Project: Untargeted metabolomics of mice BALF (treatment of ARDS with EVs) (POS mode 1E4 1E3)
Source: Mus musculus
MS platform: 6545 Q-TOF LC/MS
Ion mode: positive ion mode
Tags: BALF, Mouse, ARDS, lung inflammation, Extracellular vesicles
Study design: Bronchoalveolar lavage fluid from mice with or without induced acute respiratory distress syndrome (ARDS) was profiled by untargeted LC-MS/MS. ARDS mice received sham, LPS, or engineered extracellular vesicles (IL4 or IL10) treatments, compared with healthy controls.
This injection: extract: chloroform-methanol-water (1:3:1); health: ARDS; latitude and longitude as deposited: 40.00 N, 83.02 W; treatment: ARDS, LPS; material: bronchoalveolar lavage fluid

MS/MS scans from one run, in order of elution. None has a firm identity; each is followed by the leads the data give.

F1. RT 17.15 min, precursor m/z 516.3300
m (4 to 15%):
77.0212, 85.0989, 97.0644 [C6H9O+], 133.0512, 172.1059, 189.1128, 328.1319, 337.1983 [C19H29O5+ (C11H17NO lost)], 457.2313
s (15 to 50%):
85.0643 [C5H9O+], 104.1075 [C5H14NO+], 149.0962 [C10H13O+], 171.1004 [C9H15O3+]
vs (over 50%):
133.1015 [C10H13+]
-> Best ion formula, uncertain: C30H46NO6+.

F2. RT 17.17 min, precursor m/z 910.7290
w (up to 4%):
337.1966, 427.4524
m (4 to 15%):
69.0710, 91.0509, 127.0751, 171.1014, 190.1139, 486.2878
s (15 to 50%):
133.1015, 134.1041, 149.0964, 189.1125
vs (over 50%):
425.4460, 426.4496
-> Unassigned.

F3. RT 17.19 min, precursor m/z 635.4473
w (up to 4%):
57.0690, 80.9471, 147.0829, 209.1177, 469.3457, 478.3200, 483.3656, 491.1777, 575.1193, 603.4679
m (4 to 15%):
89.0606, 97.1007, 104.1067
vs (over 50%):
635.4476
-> Ion formula C35H64NaO8+; adduct and structure open. This ion alone may not settle the call.

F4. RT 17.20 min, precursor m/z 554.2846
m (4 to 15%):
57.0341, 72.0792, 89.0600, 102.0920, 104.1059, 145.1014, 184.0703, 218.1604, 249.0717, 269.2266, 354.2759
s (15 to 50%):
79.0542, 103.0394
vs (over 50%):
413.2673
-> Mass differences fit C2H8NO4P to 413.2673.

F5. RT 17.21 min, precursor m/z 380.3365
w (up to 4%):
259.0817, 272.0375
m (4 to 15%):
71.0869, 80.0463, 85.1011 [C6H13+], 87.0444 [C4H7O2+], 107.0696 [C4H11O3+], 111.0463, 151.0977, 177.1078, 349.0533
s (15 to 50%):
133.0850
vs (over 50%):
89.0598, 195.1218 [C8H19O5+ (C12H27N lost)]
-> [M+NH4]+ of C20H42O5; a weak lead is 3,6,9,12-Tetraoxatetracosan-1-ol, CCCCCCCCCCCCOCCOCCOCCOCCO or something close to it.
Chance of each structure for C20H42O5 [M+NH4]+: 0.68 3,6,9,12-Tetraoxatetracosan-1-ol, CCCCCCCCCCCCOCCOCCOCCOCCO; 0.09 2-[2-[2-(2-dodecan-2-yloxyethoxy)ethoxy]ethoxy]ethanol, CCCCCCCCCCC(C)OCCOCCOCCOCCO; 0.06 2-[2-[2-(2-dodecan-3-yloxyethoxy)ethoxy]ethoxy]ethanol, CCCCCCCCCC(CC)OCCOCCOCCOCCO; 0.17 something else

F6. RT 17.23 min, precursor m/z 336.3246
s (15 to 50%):
57.0328 [C3H5O+], 72.0780, 85.0627, 97.1012 [C7H13+], 176.1085, 184.1691 [C11H22NO+ (C11H20 lost)], 254.2481 [C16H32NO+ (C6H10 lost)]
vs (over 50%):
83.0842 [C6H11+], 89.0588, 95.0847 [C7H11+], 109.1019, 111.1157 [C8H15+], 151.0951, 319.3000 [C22H39O+ (NH3 lost)]
-> Tentatively the lipid FA 22:2 amide (C22H41NO, [M+H]+).

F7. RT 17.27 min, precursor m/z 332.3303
w (up to 4%):
56.9653, 85.1025, 96.0866, 111.1129, 228.9681, 237.1686, 241.2650, 256.9879, 296.1942
m (4 to 15%):
58.0637 [C3H8N+], 91.0556
s (15 to 50%):
240.2670 [C16H34N+ (C7H8 lost)]
vs (over 50%):
332.3306 [C23H42N+ (precursor)]
-> Likely Benzyl-dimethyl-tetradecylammonium, CCCCCCCCCCCCCC[N+](C)(C)Cc1ccccc1 or a close isomer (C23H42N, [M]+). Class: Benzene and substituted derivatives. A better scan would help confirm this.
Chance of each structure for C23H42N [M]+: 0.34 Benzyl-dimethyl-tetradecylammonium, CCCCCCCCCCCCCC[N+](C)(C)Cc1ccccc1; 0.66 something else

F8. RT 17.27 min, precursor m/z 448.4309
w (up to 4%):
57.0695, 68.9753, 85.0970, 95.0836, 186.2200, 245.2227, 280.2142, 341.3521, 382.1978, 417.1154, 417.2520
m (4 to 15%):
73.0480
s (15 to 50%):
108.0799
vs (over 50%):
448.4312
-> Not annotated.

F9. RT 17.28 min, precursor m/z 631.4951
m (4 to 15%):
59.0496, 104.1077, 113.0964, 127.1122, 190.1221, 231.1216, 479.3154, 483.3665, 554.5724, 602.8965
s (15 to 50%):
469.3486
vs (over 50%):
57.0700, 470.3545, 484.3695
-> Likely formula C35H64O8 ([M+NH4]+, ion C35H68NO8+). What was isolated is the M+1 isotope of that ion.

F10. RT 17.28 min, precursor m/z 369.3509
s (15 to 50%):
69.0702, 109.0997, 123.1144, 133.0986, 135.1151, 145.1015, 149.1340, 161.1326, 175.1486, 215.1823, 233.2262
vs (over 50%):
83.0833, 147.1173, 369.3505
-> Ion formula C27H45+; adduct and structure open.

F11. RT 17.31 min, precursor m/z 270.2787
w (up to 4%):
103.0757, 130.1239, 158.1882, 193.0677, 213.9510, 254.1167
m (4 to 15%):
69.0707 [C5H9+], 85.1002 [C6H13+ (C11H23NO lost)], 88.0760 [C4H10NO+ (C13H26 lost)], 194.0770, 252.1098
s (15 to 50%):
57.0702 [C4H9+], 71.0850 [C5H11+ (C12H25NO lost)]
vs (over 50%):
270.2798 [C17H36NO+ (precursor)]
-> Best ion formula, uncertain: C17H36NO+. The call may need more than this one scan.

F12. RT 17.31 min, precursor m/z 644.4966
m (4 to 15%):
73.0636 [C4H9O+], 131.0702 [C6H11O3+], 134.0870, 263.1380, 265.1624 [C12H25O6+], 371.2242 [C16H35O9+]
s (15 to 50%):
57.0698 [C4H9+], 87.0434 [C4H7O2+], 177.1098, 459.2812, 483.3651, 497.3811 [C29H53O6+ (C3H17NO5 lost)]
vs (over 50%):
89.0590 [C4H9O2+], 133.0853 [C6H13O3+]
-> Likely formula C32H66O11 ([M+NH4]+, ion C32H70NO11+).
Chance of each structure for C32H66O11 [M+NH4]+: 0.37 CCCCCCCCCCCCOCCOCCOCCOCCOCCOCCOCCOCCOCCOCCO; 0.06 CC(C)CC(C)CC(CC(C)C)OCCOCCOCCOCCOCCOCCOCCOCCOCCOCCO; 0.04 CCCCCCCCCCC(C)OCCOCCOCCOCCOCCOCCOCCOCCOCCOCCO (in silico); 0.53 something else

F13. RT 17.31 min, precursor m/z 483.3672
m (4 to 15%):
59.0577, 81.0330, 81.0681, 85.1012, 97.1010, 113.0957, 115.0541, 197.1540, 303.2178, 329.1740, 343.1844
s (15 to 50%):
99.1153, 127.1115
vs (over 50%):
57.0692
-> Formula candidates: C28H51O6+ 0.60. Top candidate: [M+H]+ of C28H50O6. If C28H51O6+: fragments: 197.1540 C12H21O2+, 127.1115 C8H15O+, 115.0541 C9H7+, 113.0957 C7H13O+, 99.1153 C7H15+, 97.1010 C7H13+, 85.1012 C6H13+, 81.0330 C5H5O+, 57.0692 C4H9+.

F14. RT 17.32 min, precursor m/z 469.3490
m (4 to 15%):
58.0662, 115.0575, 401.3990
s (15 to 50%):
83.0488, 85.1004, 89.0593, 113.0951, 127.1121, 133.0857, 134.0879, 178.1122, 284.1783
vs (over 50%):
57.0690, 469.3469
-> Unassigned.

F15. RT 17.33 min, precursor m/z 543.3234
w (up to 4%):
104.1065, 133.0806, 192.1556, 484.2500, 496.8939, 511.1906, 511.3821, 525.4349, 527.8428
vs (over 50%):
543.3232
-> Best ion formula, uncertain: C26H50NNaO7P+. What was isolated is the M+1 isotope of that ion.
